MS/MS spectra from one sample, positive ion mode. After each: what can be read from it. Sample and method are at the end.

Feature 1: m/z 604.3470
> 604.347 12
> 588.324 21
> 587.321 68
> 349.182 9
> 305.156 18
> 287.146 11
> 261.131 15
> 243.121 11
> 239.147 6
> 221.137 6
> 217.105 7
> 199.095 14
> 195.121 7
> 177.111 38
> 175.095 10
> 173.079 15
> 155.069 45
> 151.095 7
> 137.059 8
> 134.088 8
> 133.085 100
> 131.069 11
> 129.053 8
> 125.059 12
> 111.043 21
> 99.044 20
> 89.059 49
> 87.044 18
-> Tentative formulas, best first: C28H50N3O11+, score 0.10. Mass differences fit NH3 to 587.321. Fragments with one fitting formula: 89.059 C4H9O2+, 87.044 C4H7O2+. Commonly read as 89.059 (polyethylene glycol unit), though other structures fit. It comes off at 193 s.

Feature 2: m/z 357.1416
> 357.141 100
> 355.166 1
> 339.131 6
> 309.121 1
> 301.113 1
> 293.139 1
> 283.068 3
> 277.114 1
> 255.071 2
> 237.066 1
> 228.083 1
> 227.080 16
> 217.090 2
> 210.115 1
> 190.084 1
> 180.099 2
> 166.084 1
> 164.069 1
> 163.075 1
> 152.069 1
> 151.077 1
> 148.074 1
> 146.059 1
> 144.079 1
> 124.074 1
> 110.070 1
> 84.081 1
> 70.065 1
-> Tentative formulas, best first: C14H21N4O7+, score 0.16. Mass differences fit H2O to 339.131. Fragments with one fitting formula: 84.081 C5H10N+, 70.065 C4H8N+. It comes off at 194 s.

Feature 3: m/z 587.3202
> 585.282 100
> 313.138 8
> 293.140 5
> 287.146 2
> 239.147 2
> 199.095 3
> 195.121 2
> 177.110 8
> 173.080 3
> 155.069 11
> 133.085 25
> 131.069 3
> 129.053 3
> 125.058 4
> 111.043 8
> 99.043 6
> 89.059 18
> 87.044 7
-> Ion formula probably C26H51O14+. Much of the strong signal is not assigned to this ion. It comes off at 195 s.

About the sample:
Organism or sample type: Homo sapiens
Acquired on: impact
Study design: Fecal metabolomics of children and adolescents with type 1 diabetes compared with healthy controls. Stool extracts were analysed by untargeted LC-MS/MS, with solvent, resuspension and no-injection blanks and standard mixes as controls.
Extract: methanol-water (1:1)
Material: feces
Clinical group: healthy
Method: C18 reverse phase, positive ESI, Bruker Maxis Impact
Project: SEED Grants - - Fecal
